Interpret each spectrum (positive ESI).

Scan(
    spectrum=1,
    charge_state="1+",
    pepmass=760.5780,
    peakList=[(83.0857, 8, "C6H11+"), (85.1013, 100, "C6H13+"), (87.0441, 9, "C4H7O2+"), (89.0597, 53, "C4H9O2+"), (97.1012, 6, "C7H13+"), (99.1168, 11, "C7H15+"), (101.0961, 4, "C6H13O+"), (111.1168, 4, "C8H15+"), (117.0910, 26, "C6H13O2+"), (133.0858, 32, "C6H13O3+"), (139.1479, 3), (141.1637, 14, "C10H21+"), (177.1121, 11, "C8H17O4+"), (199.2053, 4, "C13H27O+"), (257.2476, 5, "C16H33O2+"), (371.2275, 9, "C16H35O9+"), (429.2711, 2), (760.5789, 8, "precursor")]
)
Ion C38H82NO13+, likely [M+NH4]+ of C38H78O13; structure open. Retention time: 7.0 min.
Candidates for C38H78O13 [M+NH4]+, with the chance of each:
CCCCCCCCCCOCC(C)OCC(C)OCC(C)OCC(C)OCCOCCOCCOCCOCCOCCOCCOCCO (in silico) (0.19)
other (0.81)

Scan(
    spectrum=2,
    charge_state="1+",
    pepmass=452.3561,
    peakList=[(83.0856, 7, "C6H11+"), (85.1012, 100, "C6H13+"), (87.0441, 4), (89.0597, 14, "C4H9O2+"), (97.1011, 5, "C7H13+"), (99.1168, 10, "C7H15+"), (103.0389, 46, "C4H7O3+"), (111.1170, 4), (117.0909, 21, "C6H13O2+"), (121.0495, 5, "C4H9O4+"), (133.0858, 8, "C6H13O3+"), (141.1636, 10, "C10H21+"), (161.0806, 4), (227.2005, 41, "C14H27O2+"), (237.1331, 4), (239.1491, 4), (257.2469, 3), (435.3674, 3)]
)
Ion C23H50NO7+, likely [M+NH4]+ of C23H46O7; structure open. A better scan would help confirm this. Retention time: 6.9 min.

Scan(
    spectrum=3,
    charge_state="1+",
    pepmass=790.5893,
    peakList=[(83.0857, 8, "C6H11+"), (85.1012, 100, "C6H13+"), (87.0441, 14, "C4H7O2+"), (89.0597, 80, "C4H9O2+"), (97.1011, 9, "C7H13+"), (99.1168, 10, "C7H15+"), (101.0961, 4, "C6H13O+"), (111.1167, 4), (117.0909, 18, "C6H13O2+"), (125.0960, 4), (133.0858, 47, "C6H13O3+"), (141.1636, 11, "C10H21+"), (177.1120, 12, "C8H17O4+"), (199.2057, 4), (221.1379, 3), (227.1281, 3), (459.2791, 8, "C20H43O11+"), (790.5865, 6, "precursor")]
)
Ion C39H84NO14+, likely [M+NH4]+ of C39H80O14; structure open. Retention time: 6.7 min.
Candidates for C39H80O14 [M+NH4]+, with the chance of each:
CCCCCCCCCCCCCOCCOCCOCCOCCOCCOCCOCCOCCOCCOCCOCCOCCOCCO (0.45)
CC(C)CCCCCCCCCCOCCOCCOCCOCCOCCOCCOCCOCCOCCOCCOCCOCCOCCO (0.05)
other (0.50)

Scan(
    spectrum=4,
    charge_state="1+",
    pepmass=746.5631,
    peakList=[(83.0856, 7, "C6H11+"), (85.1013, 100, "C6H13+"), (87.0441, 11, "C4H7O2+"), (89.0597, 70, "C4H9O2+"), (97.1012, 5, "C7H13+"), (99.1168, 9, "C7H15+"), (101.0960, 4), (111.1167, 4), (117.0909, 21, "C6H13O2+"), (131.0703, 3), (133.0858, 44, "C6H13O3+"), (139.1480, 3), (141.1637, 11, "C10H21+"), (177.1120, 13, "C8H17O4+"), (199.2055, 4), (257.2474, 4), (415.2538, 9, "C18H39O10+"), (746.5629, 7, "precursor")]
)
Ion C37H80NO13+, likely [M+NH4]+ of C37H76O13; structure open. Retention time: 6.7 min.
Candidates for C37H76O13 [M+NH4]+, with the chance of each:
CCCCCCCCCCCCCOCCOCCOCCOCCOCCOCCOCCOCCOCCOCCOCCOCCO (0.37)
CC(C)CCCCCCCCCCOCCOCCOCCOCCOCCOCCOCCOCCOCCOCCOCCOCCO (0.04)
other (0.59)

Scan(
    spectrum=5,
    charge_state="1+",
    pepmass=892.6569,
    peakList=[(83.0856, 9, "C6H11+"), (85.1012, 100, "C6H13+"), (87.0441, 13, "C4H7O2+"), (89.0597, 66, "C4H9O2+"), (97.1012, 6, "C7H13+"), (99.1168, 9, "C7H15+"), (101.0960, 4), (111.1167, 3), (117.0910, 23, "C6H13O2+"), (133.0859, 36, "C6H13O3+"), (139.1479, 3), (141.1637, 12, "C10H21+"), (177.1122, 12, "C8H17O4+"), (199.2057, 3), (257.2476, 3), (447.3466, 3), (503.3038, 5), (892.6576, 7, "precursor")]
)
Tentatively CCCCCCCCCCCCCCOCCOCCOCCOCCOCCOCCOCCOCCOCCOCCOCCOCCOCCOCCOCCO or a related isomer (C44H90O16, [M+NH4]+). Retention time: 7.0 min.
Candidates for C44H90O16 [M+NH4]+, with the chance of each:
CCCCCCCCCCCCCCOCCOCCOCCOCCOCCOCCOCCOCCOCCOCCOCCOCCOCCOCCOCCO (0.33)
other (0.67)

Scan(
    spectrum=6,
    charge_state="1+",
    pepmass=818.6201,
    peakList=[(83.0857, 9, "C6H11+"), (85.1013, 100, "C6H13+"), (87.0441, 10, "C4H7O2+"), (89.0597, 43, "C4H9O2+"), (97.1013, 7, "C7H13+"), (99.1170, 10, "C7H15+"), (101.0959, 4), (111.1170, 3), (115.0752, 4, "C6H11O2+"), (117.0909, 27, "C6H13O2+"), (133.0858, 20, "C6H13O3+"), (141.1638, 12, "C10H21+"), (177.1117, 7, "C8H17O4+"), (199.2050, 4), (257.2467, 4), (371.2275, 6, "C16H35O9+"), (447.3479, 3), (818.6171, 5, "precursor")]
)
Ion C41H88NO14+, likely [M+NH4]+ of C41H84O14; structure open. Retention time: 7.3 min.
Candidates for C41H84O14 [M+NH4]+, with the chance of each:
CCCCCCCCCCOCC(C)OCC(C)OCC(C)OCC(C)OCC(C)OCCOCCOCCOCCOCCOCCOCCOCCO (in silico) (0.21)
other (0.79)

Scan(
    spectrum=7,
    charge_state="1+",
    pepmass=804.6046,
    peakList=[(83.0856, 9, "C6H11+"), (85.1013, 100, "C6H13+"), (87.0442, 9, "C4H7O2+"), (89.0597, 55, "C4H9O2+"), (97.1012, 6, "C7H13+"), (99.1168, 11, "C7H15+"), (101.0960, 6, "C6H13O+"), (111.1167, 4, "C8H15+"), (117.0909, 26, "C6H13O2+"), (131.0704, 3), (133.0858, 33, "C6H13O3+"), (139.1479, 3), (141.1637, 15, "C10H21+"), (177.1120, 9, "C8H17O4+"), (199.2052, 5, "C13H27O+"), (257.2474, 4), (415.2545, 6, "C18H39O10+"), (804.6064, 7, "precursor")]
)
Ion C40H86NO14+, likely [M+NH4]+ of C40H82O14; structure open. Retention time: 7.0 min.
Candidates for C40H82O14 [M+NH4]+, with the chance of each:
CCCCCCCCCCOCC(C)OCC(C)OCC(C)OCC(C)OCCOCCOCCOCCOCCOCCOCCOCCOCCO (in silico) (0.22)
other (0.78)

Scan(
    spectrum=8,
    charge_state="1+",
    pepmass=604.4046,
    peakList=[(81.0700, 9, "C6H9+"), (83.0856, 16, "C6H11+"), (97.1012, 56, "C7H13+"), (107.0856, 28, "C8H11+"), (109.1012, 14, "C8H13+"), (125.0960, 100, "C8H13O+"), (127.1118, 24, "C8H15O+"), (135.0802, 24, "C9H11O+"), (153.0911, 25, "C9H13O2+"), (171.1016, 18, "C9H15O3+"), (189.1121, 50, "C9H17O4+"), (217.1436, 49, "C11H21O4+"), (227.1277, 93, "C12H19O4+"), (371.2429, 48, "C20H35O6+"), (397.2222, 9), (399.2740, 60, "C22H39O6+"), (443.2640, 50, "C23H39O8+"), (569.3660, 41, "C31H53O9+ (H2O + NH3 lost)")]
)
Ion C31H58NO10+, likely [M+NH4]+ of C31H54O10; structure open. Retention time: 7.2 min.

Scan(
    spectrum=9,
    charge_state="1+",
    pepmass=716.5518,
    peakList=[(83.0856, 7, "C6H11+"), (85.1012, 100, "C6H13+"), (87.0441, 7, "C4H7O2+"), (89.0597, 48, "C4H9O2+"), (97.1012, 6, "C7H13+"), (99.1168, 10, "C7H15+"), (101.0961, 5, "C6H13O+"), (111.1168, 3), (117.0909, 24, "C6H13O2+"), (133.0858, 30, "C6H13O3+"), (139.1479, 3), (141.1636, 11, "C10H21+"), (177.1120, 8, "C8H17O4+"), (199.2054, 4), (257.2473, 3), (327.2009, 7, "C14H31O8+"), (385.2424, 3), (716.5500, 5, "precursor")]
)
Ion C36H78NO12+, likely [M+NH4]+ of C36H74O12; structure open. Likely class: Organooxygen compounds. Retention time: 7.1 min.
Candidates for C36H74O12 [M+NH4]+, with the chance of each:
CCCCCCCCCCOCC(C)OCC(C)OCC(C)OCC(C)OCCOCCOCCOCCOCCOCCOCCO (in silico) (0.18)
other (0.82)

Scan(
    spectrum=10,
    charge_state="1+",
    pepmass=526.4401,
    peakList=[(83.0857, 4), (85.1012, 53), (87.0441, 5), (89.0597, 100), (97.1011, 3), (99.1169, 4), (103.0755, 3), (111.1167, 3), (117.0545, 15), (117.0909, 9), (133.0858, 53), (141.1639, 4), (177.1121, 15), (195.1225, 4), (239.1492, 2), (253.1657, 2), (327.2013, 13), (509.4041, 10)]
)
Fragments with one fitting formula: 133.0858 C6H13O3+, 117.0909 C6H13O2+, 117.0545 C5H9O3+, 89.0597 C4H9O2+, 85.1012 C6H13+. Retention time: 6.8 min.

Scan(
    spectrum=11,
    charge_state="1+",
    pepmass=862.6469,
    peakList=[(83.0857, 7, "C6H11+"), (85.1013, 100, "C6H13+"), (87.0441, 10, "C4H7O2+"), (89.0598, 44, "C4H9O2+"), (97.1012, 5, "C7H13+"), (99.0803, 2), (99.1168, 10, "C7H15+"), (101.0960, 3), (111.1169, 3), (117.0910, 21, "C6H13O2+"), (133.0859, 24, "C6H13O3+"), (141.1637, 11, "C10H21+"), (175.1327, 2), (177.1122, 6, "C8H17O4+"), (199.2056, 3), (257.2474, 2), (415.2528, 4), (862.6452, 3, "precursor")]
)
Ion C43H92NO15+, likely [M+NH4]+ of C43H88O15; structure open. Retention time: 7.3 min.
Candidates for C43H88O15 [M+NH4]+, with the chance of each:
CCCCCCCCCCOCC(C)OCC(C)OCC(C)OCC(C)OCC(C)OCCOCCOCCOCCOCCOCCOCCOCCOCCO (in silico) (0.22)
other (0.78)

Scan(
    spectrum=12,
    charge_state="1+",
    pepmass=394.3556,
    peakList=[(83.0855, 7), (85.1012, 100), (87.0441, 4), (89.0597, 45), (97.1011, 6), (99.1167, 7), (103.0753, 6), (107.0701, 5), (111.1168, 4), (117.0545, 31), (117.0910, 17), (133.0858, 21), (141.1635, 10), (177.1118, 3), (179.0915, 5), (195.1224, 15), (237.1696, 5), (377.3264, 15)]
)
Fragments with one fitting formula: 141.1635 C10H21+, 133.0858 C6H13O3+, 117.0910 C6H13O2+, 117.0545 C5H9O3+, 103.0753 C5H11O2+, 99.1167 C7H15+, 97.1011 C7H13+, 89.0597 C4H9O2+, 85.1012 C6H13+, 83.0855 C6H11+. Retention time: 7.0 min.

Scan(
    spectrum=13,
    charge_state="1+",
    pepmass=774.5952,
    peakList=[(83.0857, 10, "C6H11+"), (85.1013, 100, "C6H13+"), (87.0441, 8, "C4H7O2+"), (89.0597, 37, "C4H9O2+"), (97.1011, 5, "C7H13+"), (99.1168, 12, "C7H15+"), (101.0962, 5, "C6H13O+"), (111.1167, 3), (117.0910, 29, "C6H13O2+"), (133.0859, 25, "C6H13O3+"), (139.1481, 3), (141.1637, 16, "C10H21+"), (175.1330, 3), (177.1120, 7, "C8H17O4+"), (199.2056, 4, "C13H27O+"), (257.2472, 7, "C16H33O2+"), (327.2007, 7, "C14H31O8+"), (774.5995, 8, "precursor")]
)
Ion C39H84NO13+, likely [M+NH4]+ of C39H80O13; structure open. Retention time: 7.3 min.
Candidates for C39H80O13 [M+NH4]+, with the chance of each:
CCCCCCCCCCOCC(C)OCC(C)OCC(C)OCC(C)OCC(C)OCCOCCOCCOCCOCCOCCOCCO (in silico) (0.22)
other (0.78)

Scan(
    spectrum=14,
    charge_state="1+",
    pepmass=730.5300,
    peakList=[(81.0700, 5, "C6H9+"), (83.0856, 12, "C6H11+"), (85.1012, 100, "C6H13+"), (87.0443, 18, "C4H7O2+"), (89.0597, 19, "C4H9O2+"), (97.1011, 12, "C7H13+"), (99.1168, 9, "C7H15+"), (101.0963, 6, "C6H13O+"), (103.0389, 44, "C4H7O3+"), (109.1014, 6, "C8H13+"), (115.1116, 6, "C7H15O+"), (117.0908, 28, "C6H13O2+"), (125.0960, 9, "C8H13O+"), (133.0860, 13, "C6H13O3+"), (141.1635, 11, "C10H21+"), (227.1278, 11, "C12H19O4+"), (341.1807, 9, "C14H29O9+"), (730.5264, 9, "precursor")]
)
Tentatively CCCCCCCCCCCCCC(=O)OCCOCCOCCOCCOCCOCCOCCOCCOCCOCCOCCO or a related isomer (C36H72O13, [M+NH4]+). A better scan would help confirm this. Retention time: 7.0 min.
Candidates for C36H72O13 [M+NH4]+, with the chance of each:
CCCCCCCCCCCCCC(=O)OCCOCCOCCOCCOCCOCCOCCOCCOCCOCCOCCO (0.63)
other (0.37)

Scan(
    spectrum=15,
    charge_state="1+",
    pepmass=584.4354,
    peakList=[(83.0856, 8, "C6H11+"), (85.1012, 100, "C6H13+"), (87.0441, 20, "C4H7O2+"), (89.0597, 20, "C4H9O2+"), (97.1012, 6, "C7H13+"), (99.1168, 9, "C7H15+"), (103.0389, 60, "C4H7O3+"), (103.0750, 4, "C5H11O2+"), (117.0909, 19, "C6H13O2+"), (121.0859, 6, "C5H13O3+"), (131.0701, 7, "C6H11O3+"), (133.0858, 16, "C6H13O3+"), (141.1637, 11, "C10H21+"), (147.0653, 6, "C6H11O4+"), (207.1226, 7, "C9H19O5+"), (235.1173, 8, "C10H19O6+"), (253.1281, 7, "C10H21O7+"), (257.2476, 5, "C16H33O2+")]
)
Ion C29H62NO10+, likely [M+NH4]+ of C29H58O10; structure open. Retention time: 6.8 min.
Candidates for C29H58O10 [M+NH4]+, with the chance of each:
CCCCCCCCCCCCCOCCOCCOCCOCCOCCOCCOCCOCC(=O)O (0.41)
other (0.59)

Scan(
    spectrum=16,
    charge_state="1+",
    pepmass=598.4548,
    peakList=[(83.0854, 7, "C6H11+"), (85.1013, 100, "C6H13+"), (87.0441, 31, "C4H7O2+"), (89.0598, 14, "C4H9O2+"), (97.1010, 7, "C7H13+"), (99.1169, 13, "C7H15+"), (101.0960, 5, "C6H13O+"), (103.0390, 54, "C4H7O3+"), (117.0910, 31, "C6H13O2+"), (133.0856, 8, "C6H13O3+"), (141.1641, 15, "C10H21+"), (163.0963, 11, "C7H15O4+"), (191.0914, 6, "C8H15O5+"), (193.1228, 6, "C12H17O2+"), (199.2048, 6, "C13H27O+"), (209.1020, 4), (257.2483, 5, "C16H33O2+"), (598.4504, 6, "precursor")]
)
Tentative composition C30H64NO10+. A better scan would help confirm this. Retention time: 7.1 min.
Candidates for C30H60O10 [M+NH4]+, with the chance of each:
CCCCCCCCCCCCCC(=O)OCCOCCOCCOCCOCCOCCOCCOCCO (0.33)
other (0.67)

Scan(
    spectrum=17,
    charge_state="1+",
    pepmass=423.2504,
    peakList=[(134.9839, 5, "C3H4O4P+"), (152.9947, 33, "C3H6O5P+"), (162.9790, 30, "C4H4O5P+"), (180.9895, 100, "C4H6O6P+"), (199.0000, 4, "C4H8O7P+"), (237.0522, 8, "C8H14O6P+"), (293.1148, 2), (311.1251, 3), (367.1879, 1)]
)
[M+H]+ of C20H39O7P; best candidate, uncertain: dibutyl 2-dibutoxyphosphorylbutanedioate, CCCCOC(=O)CC(C(=O)OCCCC)P(=O)(OCCCC)OCCCC. Retention time: 6.7 min.
Candidates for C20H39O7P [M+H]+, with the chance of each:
dibutyl 2-dibutoxyphosphorylbutanedioate, CCCCOC(=O)CC(C(=O)OCCCC)P(=O)(OCCCC)OCCCC (0.64)
other (0.36)

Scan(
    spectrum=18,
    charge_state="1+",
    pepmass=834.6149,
    peakList=[(83.0856, 7, "C6H11+"), (85.1012, 100, "C6H13+"), (87.0441, 16, "C4H7O2+"), (89.0597, 81, "C4H9O2+"), (97.1011, 4, "C7H13+"), (99.1168, 10, "C7H15+"), (101.0962, 4), (111.1166, 3), (117.0909, 21, "C6H13O2+"), (131.0702, 3), (133.0858, 53, "C6H13O3+"), (141.1637, 12, "C10H21+"), (175.0964, 3), (177.1120, 15, "C8H17O4+"), (199.2056, 4, "C13H27O+"), (257.2472, 4), (503.3056, 8, "C22H47O12+"), (834.6137, 8, "precursor")]
)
Tentatively CCCCCCCCCCCCCOCCOCCOCCOCCOCCOCCOCCOCCOCCOCCOCCOCCOCCOCCO or a related isomer (C41H84O15, [M+NH4]+). Retention time: 6.7 min.
Candidates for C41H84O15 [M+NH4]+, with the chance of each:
CCCCCCCCCCCCCOCCOCCOCCOCCOCCOCCOCCOCCOCCOCCOCCOCCOCCOCCO (0.37)
CC(C)CCCCCCCCCCOCCOCCOCCOCCOCCOCCOCCOCCOCCOCCOCCOCCOCCOCCO (0.05)
other (0.58)

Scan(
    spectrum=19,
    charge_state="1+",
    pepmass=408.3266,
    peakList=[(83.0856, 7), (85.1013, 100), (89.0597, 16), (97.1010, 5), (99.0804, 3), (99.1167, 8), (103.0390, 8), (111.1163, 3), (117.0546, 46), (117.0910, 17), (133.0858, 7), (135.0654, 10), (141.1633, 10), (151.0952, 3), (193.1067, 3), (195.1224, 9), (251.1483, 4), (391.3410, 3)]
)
Fragments with one fitting formula: 141.1633 C10H21+, 135.0654 C5H11O4+, 133.0858 C6H13O3+, 117.0910 C6H13O2+, 117.0546 C5H9O3+, 103.0390 C4H7O3+, 99.1167 C7H15+, 97.1010 C7H13+, 89.0597 C4H9O2+, 85.1013 C6H13+, 83.0856 C6H11+. Retention time: 7.3 min.

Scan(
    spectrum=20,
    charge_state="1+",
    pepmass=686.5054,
    peakList=[(83.0854, 14, "C6H11+"), (85.1013, 100, "C6H13+"), (87.0441, 32, "C4H7O2+"), (89.0598, 23, "C4H9O2+"), (95.0854, 8, "C7H11+"), (97.1013, 7, "C7H13+"), (99.1169, 11, "C7H15+"), (101.0961, 8, "C6H13O+"), (103.0390, 61, "C4H7O3+"), (107.0857, 6, "C8H11+"), (115.0754, 6, "C6H11O2+"), (117.0909, 33, "C6H13O2+"), (131.0701, 11, "C6H11O3+"), (133.0856, 11, "C6H13O3+"), (141.1638, 16, "C10H21+"), (175.0964, 5, "C8H15O4+"), (199.2057, 7, "C13H27O+"), (297.1535, 9, "C12H25O8+")]
)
Tentatively CCCCCCCCCCCCCCOCCOCCOCCOCCOCCOCCOCCOCCOCCOCC(=O)O or a related isomer (C34H68O12, [M+NH4]+). Likely class: Carboxylic acids and derivatives. Retention time: 7.1 min.
Candidates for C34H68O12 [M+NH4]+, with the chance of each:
CCCCCCCCCCCCCCOCCOCCOCCOCCOCCOCCOCCOCCOCCOCC(=O)O (0.43)
other (0.57)

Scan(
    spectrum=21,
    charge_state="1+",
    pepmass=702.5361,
    peakList=[(83.0856, 7, "C6H11+"), (85.1012, 100, "C6H13+"), (87.0441, 9, "C4H7O2+"), (89.0597, 68, "C4H9O2+"), (97.1013, 5, "C7H13+"), (99.1167, 9, "C7H15+"), (101.0960, 3), (111.1167, 3), (117.0909, 19, "C6H13O2+"), (131.0702, 2), (133.0858, 37, "C6H13O3+"), (139.1480, 3), (141.1638, 10, "C10H21+"), (177.1119, 10, "C8H17O4+"), (199.2052, 3), (257.2468, 3), (371.2272, 7, "C16H35O9+"), (702.5366, 3, "precursor")]
)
Ion C35H76NO12+, likely [M+NH4]+ of C35H72O12; structure open. Retention time: 6.8 min.
Candidates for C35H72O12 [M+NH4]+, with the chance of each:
CCCCCCCCCCCCCOCCOCCOCCOCCOCCOCCOCCOCCOCCOCCOCCO (0.47)
CC(C)CCCCCCCCCCOCCOCCOCCOCCOCCOCCOCCOCCOCCOCCOCCO (0.04)
other (0.49)

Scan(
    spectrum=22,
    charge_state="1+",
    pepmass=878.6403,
    peakList=[(83.0856, 7, "C6H11+"), (85.1013, 100, "C6H13+"), (87.0441, 18, "C4H7O2+"), (89.0597, 83, "C4H9O2+"), (97.1011, 6, "C7H13+"), (99.1168, 8, "C7H15+"), (101.0960, 3), (111.1169, 3), (117.0910, 17, "C6H13O2+"), (131.0702, 4, "C6H11O3+"), (133.0858, 45, "C6H13O3+"), (139.1482, 3), (141.1637, 9, "C10H21+"), (175.0966, 2), (177.1121, 11, "C8H17O4+"), (447.3473, 2), (547.3308, 4, "C24H51O13+"), (878.6400, 5, "precursor")]
)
Tentatively CCCCCCCCCCCCCOCCOCCOCCOCCOCCOCCOCCOCCOCCOCCOCCOCCOCCOCCOCCO or a related isomer (C43H88O16, [M+NH4]+). Likely class: Organooxygen compounds. Retention time: 6.7 min.
Candidates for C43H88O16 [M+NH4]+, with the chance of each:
CCCCCCCCCCCCCOCCOCCOCCOCCOCCOCCOCCOCCOCCOCCOCCOCCOCCOCCOCCO (0.15)
other (0.85)

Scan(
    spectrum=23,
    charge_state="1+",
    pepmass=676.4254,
    peakList=[(79.0543, 8, "C6H7+"), (81.0699, 7, "C6H9+"), (83.0857, 17, "C6H11+"), (97.1012, 61, "C7H13+"), (107.0854, 35, "C8H11+"), (109.1010, 7, "C8H13+"), (125.0960, 100, "C8H13O+"), (135.0802, 26, "C9H11O+"), (153.0909, 29, "C9H13O2+"), (171.1015, 14, "C9H15O3+"), (171.1379, 8, "C10H19O2+"), (189.1119, 33, "C9H17O4+"), (217.1431, 35, "C11H21O4+"), (227.1276, 72, "C12H19O4+"), (397.2218, 10, "C21H33O7+"), (443.2637, 47, "C23H39O8+"), (471.2949, 30, "C25H43O8+"), (641.3862, 15)]
)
Ion C34H62NO12+, likely [M+NH4]+ of C34H58O12; structure open. Retention time: 6.8 min.

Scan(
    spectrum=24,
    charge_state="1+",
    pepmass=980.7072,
    peakList=[(83.0857, 7, "C6H11+"), (85.1013, 100, "C6H13+"), (87.0442, 21, "C4H7O2+"), (89.0598, 85, "C4H9O2+"), (97.1011, 8, "C7H13+"), (99.1166, 12, "C7H15+"), (111.1166, 4, "C8H15+"), (117.0910, 24, "C6H13O2+"), (131.0699, 4, "C6H11O3+"), (133.0858, 42, "C6H13O3+"), (141.1638, 11, "C10H21+"), (171.1380, 3), (177.1121, 11, "C8H17O4+"), (227.2015, 5), (278.1059, 2), (356.8236, 3), (394.2048, 3), (980.7122, 4, "precursor")]
)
Ion C48H102NO18+, likely [M+NH4]+ of C48H98O18; structure open. Retention time: 6.9 min.
Candidates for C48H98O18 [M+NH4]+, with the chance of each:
CCCCCCCCCCOCC(C)OCC(C)OCC(C)OCC(C)OCCOCCOCCOCCOCCOCCOCCOCCOCCOCCOCCOCCOCCO (in silico) (0.12)
other (0.88)

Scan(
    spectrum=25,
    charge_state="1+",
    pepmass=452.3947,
    peakList=[(83.0856, 7, "C6H11+"), (85.1013, 100, "C6H13+"), (89.0598, 29), (97.1012, 5, "C7H13+"), (99.1168, 9, "C7H15+"), (101.0597, 2), (101.0959, 3), (103.0753, 8, "C5H11O2+"), (115.0753, 2), (117.0910, 24, "C6H13O2+"), (133.0859, 14), (141.1637, 11, "C10H21+"), (161.1172, 3), (199.2060, 3), (239.1485, 5, "C10H23O6+"), (257.2485, 3), (295.2127, 2), (435.3682, 12, "C24H51O6+ (NH3 lost)")]
)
Tentatively CCCCCCCCCCCCCCOCCOCCOCCOCCOCCO or a related isomer (C24H50O6, [M+NH4]+). Retention time: 7.3 min.
Candidates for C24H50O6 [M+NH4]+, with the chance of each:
CCCCCCCCCCCCCCOCCOCCOCCOCCOCCO (0.66)
other (0.34)

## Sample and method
Source given for the study: Homo sapiens
MS platform: Q Exactive
Preparation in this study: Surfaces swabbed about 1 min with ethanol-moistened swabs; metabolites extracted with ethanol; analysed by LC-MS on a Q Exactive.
Sample metadata: setting: house; extract: ethanol; material: surface swab
Title: Homechem LCMS data
Accession: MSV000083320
